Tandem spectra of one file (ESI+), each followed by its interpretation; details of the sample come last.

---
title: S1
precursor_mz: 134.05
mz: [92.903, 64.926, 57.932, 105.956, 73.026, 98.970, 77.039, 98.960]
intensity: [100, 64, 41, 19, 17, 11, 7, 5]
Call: Reads as inorganic or metal-containing ion. Elutes at 1051 s.

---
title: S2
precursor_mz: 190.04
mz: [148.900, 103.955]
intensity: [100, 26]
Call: Reads as inorganic or metal-containing ion. A better scan would help confirm this. Elutes at 1053 s.

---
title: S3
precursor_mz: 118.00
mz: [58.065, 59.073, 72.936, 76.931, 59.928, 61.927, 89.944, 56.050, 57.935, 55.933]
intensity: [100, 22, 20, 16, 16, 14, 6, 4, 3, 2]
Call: Reads as inorganic or metal-containing ion. A better scan would help confirm this. Elutes at 1054 s.

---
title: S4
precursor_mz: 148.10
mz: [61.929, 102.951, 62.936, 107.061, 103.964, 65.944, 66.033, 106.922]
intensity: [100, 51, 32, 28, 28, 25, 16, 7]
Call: Reads as inorganic or metal-containing ion. A better scan would help confirm this. Elutes at 1056 s.

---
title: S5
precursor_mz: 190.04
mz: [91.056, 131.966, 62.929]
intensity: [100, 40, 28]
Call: Reads as inorganic or metal-containing ion. A better scan would help confirm this. Elutes at 1060 s.

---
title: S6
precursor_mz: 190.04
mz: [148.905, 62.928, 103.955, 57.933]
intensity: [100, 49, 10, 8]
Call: Reads as inorganic or metal-containing ion. A better scan would help confirm this. Elutes at 1065 s.

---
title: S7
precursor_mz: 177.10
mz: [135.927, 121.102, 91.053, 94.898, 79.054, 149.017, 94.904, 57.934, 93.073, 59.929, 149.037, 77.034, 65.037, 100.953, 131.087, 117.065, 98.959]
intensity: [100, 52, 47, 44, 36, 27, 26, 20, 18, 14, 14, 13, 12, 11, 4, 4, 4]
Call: No annotation. Elutes at 1071 s.

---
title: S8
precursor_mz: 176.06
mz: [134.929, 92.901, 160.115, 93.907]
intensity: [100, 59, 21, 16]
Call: Reads as inorganic or metal-containing ion. A better scan would help confirm this. Elutes at 1072 s.

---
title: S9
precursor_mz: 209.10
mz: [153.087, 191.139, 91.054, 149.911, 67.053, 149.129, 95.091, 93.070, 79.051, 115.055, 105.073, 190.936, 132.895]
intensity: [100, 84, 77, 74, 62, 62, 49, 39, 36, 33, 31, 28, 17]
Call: Reads as inorganic or metal-containing ion. A better scan would help confirm this. Elutes at 1074 s.

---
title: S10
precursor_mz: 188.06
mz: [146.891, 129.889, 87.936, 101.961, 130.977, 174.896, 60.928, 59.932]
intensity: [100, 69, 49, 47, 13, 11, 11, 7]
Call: Reads as inorganic or metal-containing ion. A better scan would help confirm this. Elutes at 1077 s.

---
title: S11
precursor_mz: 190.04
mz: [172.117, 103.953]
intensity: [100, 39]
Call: Reads as inorganic or metal-containing ion. A better scan would help confirm this. Elutes at 1079 s.

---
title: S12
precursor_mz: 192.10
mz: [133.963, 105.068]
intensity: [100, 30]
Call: Reads as inorganic or metal-containing ion. A better scan would help confirm this. Elutes at 1080 s.

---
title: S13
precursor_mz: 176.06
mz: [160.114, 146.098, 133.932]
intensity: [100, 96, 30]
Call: Reads as inorganic or metal-containing ion. A better scan would help confirm this. Elutes at 1081 s.

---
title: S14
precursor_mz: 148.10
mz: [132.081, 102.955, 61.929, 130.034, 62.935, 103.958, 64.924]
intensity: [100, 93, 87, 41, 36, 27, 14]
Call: Reads as inorganic or metal-containing ion. A better scan would help confirm this. Elutes at 1082 s.

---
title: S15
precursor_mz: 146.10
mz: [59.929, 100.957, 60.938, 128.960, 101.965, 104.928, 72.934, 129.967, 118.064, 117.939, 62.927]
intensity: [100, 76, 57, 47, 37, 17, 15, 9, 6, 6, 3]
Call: Reads as inorganic or metal-containing ion. Elutes at 1082 s.

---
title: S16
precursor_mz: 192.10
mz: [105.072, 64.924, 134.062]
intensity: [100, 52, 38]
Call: Reads as inorganic or metal-containing ion. A better scan would help confirm this. Elutes at 1087 s.

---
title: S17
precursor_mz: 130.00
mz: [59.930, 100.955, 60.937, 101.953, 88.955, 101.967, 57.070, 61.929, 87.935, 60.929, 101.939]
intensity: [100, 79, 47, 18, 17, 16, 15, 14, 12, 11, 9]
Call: Reads as inorganic or metal-containing ion. Elutes at 1088 s.

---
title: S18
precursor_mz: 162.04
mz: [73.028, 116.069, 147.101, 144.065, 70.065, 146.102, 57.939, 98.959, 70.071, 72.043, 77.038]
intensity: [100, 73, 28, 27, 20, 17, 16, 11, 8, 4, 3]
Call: Not annotated. Elutes at 1088 s.

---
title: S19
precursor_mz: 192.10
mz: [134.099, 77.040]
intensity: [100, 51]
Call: Reads as inorganic or metal-containing ion. A better scan would help confirm this. Elutes at 1089 s.

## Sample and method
Sample origin: Mus musculus
Instrument: ABI Sciex 5600 TripleTOF
Material: serum
Genotype: wild type
Treatment: PCB126
Sample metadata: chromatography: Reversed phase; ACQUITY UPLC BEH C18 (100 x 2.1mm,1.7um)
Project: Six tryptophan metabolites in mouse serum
